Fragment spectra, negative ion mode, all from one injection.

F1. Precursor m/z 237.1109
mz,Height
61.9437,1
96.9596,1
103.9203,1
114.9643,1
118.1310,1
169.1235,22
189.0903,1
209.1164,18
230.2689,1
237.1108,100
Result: Neutral losses: CO to 209.1164.

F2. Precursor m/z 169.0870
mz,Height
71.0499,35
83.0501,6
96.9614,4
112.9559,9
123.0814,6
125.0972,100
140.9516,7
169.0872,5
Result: Neutral losses: CO2 to 125.0972. Tentative formulas, best first: C9H13O3- (55% of fragment height). If C9H13O3-: fragments: 125.0972 C8H13O-, 123.0814 C8H11O-, 83.0501 C5H7O-, 71.0499 C4H7O-.

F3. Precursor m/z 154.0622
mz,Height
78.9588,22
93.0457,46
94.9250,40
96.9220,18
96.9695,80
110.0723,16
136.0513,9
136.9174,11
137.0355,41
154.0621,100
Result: Ion formula C6H8N3O2-; adduct and structure open.

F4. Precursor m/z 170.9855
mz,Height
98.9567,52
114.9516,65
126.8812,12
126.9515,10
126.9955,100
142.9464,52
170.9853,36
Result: C7H4ClO3-; most likely C7H5ClO3 as [M-H]-. No structure assigned. Some main peaks are unassigned, so the spectrum may be mixed.

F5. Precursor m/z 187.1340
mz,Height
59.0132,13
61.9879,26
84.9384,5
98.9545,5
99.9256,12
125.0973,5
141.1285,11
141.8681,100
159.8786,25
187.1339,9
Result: Ion formula C10H19O3-; adduct and structure open. Some main peaks are unassigned, so the spectrum may be mixed.

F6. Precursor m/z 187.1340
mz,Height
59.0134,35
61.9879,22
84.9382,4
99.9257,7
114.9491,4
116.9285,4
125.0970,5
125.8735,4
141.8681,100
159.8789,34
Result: Ion formula C10H19O3-; adduct and structure open. Some main peaks are unassigned, so the spectrum may be mixed.

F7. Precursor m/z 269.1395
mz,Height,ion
72.9928,100,C2HO3-
181.1595,5,C12H21O- (loss of C2O4)
195.1390,14,C12H19O2- (loss of C2H2O3)
269.1397,6,precursor
Result: Tentatively O=C(O)C(O)C(C(=O)O)C12CCCCC1CCCC2 (C14H22O5, [M-H]-).
Structure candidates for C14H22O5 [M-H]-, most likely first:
  O=C(O)C(O)C(C(=O)O)C12CCCCC1CCCC2: 0.51
  O=C(O)C(O)C(C(=O)O)C1CCCC2CCCCC21: 0.05
  other: 0.44

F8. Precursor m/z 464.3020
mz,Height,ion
69.0692,4,
74.0245,100,C2H4NO2-
128.9011,6,
210.9451,4,
402.3016,4,
464.2998,74,precursor
Result: [M-H]- of C26H43NO6; probably glycocholic acid, CC(CCC(=O)NCC(=O)O)C1CCC2C3C(O)CC4CC(O)CCC4(C)C3CC(O)C12C or a near isomer. Class: Steroids and steroid derivatives.
Structure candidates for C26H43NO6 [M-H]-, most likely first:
  glycohyocholic acid, CC(CCC(=O)NCC(=O)O)C1CCC2C3C(O)C(O)C4CC(O)CCC4(C)C3CCC12C: 0.16
  glycocholic acid, CC(CCC(=O)NCC(=O)O)C1CCC2C3C(O)CC4CC(O)CCC4(C)C3CC(O)C12C: 0.15
  CC(CCC(=O)NCC(=O)O)C1CCC2C3(O)CCC4CC(O)CCC4(C)C3CC(O)C12C: 0.03
  other: 0.66

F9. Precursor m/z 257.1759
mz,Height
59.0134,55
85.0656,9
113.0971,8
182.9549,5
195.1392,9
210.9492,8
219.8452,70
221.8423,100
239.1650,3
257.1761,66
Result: Ion formula C14H25O4-; adduct and structure open. Some main peaks are unassigned, so the spectrum may be mixed.

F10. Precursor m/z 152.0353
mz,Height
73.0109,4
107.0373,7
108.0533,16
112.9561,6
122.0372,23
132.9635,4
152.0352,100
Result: Ion formula C7H6NO3-; adduct and structure open.

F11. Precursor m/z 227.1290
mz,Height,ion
52.0308,9,
55.9599,8,
86.8748,7,
106.0617,7,
165.1280,55,C11H17O- (loss of CH2O3)
180.8312,11,
183.1393,79,C11H19O2- (loss of CO2)
209.1181,26,C12H17O3- (loss of H2O)
227.1292,100,precursor
Result: Tentatively the lipid FA 12:2;O2 (C12H20O4, [M-H]-).

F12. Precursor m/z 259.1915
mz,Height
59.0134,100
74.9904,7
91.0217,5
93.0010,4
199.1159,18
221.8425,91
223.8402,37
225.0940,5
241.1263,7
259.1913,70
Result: Tentative composition C14H27O4-.

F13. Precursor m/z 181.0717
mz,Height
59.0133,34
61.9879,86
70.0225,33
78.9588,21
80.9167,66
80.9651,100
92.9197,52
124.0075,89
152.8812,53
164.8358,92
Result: Ion formula C6H13O6-; adduct and structure open. Some main peaks are unassigned, so the spectrum may be mixed.

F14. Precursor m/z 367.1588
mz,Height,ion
96.9600,100,HO4S-
98.9560,4,
367.1601,54,precursor
Result: Tentatively dehydroepiandrosterone sulfate, CC12CCC3C(CC=C4CC(OS(=O)(=O)O)CCC43C)C1CCC2=O (C19H28O5S, [M-H]-). Class: Steroids and steroid derivatives.
Structure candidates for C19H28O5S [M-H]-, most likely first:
  dehydroepiandrosterone sulfate, CC12CCC3C(CC=C4CC(OS(=O)(=O)O)CCC43C)C1CCC2=O: 0.66
  CC1CC2C(CC=C3CC(OS(=O)(=O)O)CCC32C)C2CCC(=O)C12: 0.06
  other: 0.28

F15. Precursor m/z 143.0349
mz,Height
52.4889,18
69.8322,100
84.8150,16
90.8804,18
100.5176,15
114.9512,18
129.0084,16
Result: Ion formula C6H7O4-; adduct and structure open. Some main peaks are unassigned, so the spectrum may be mixed.
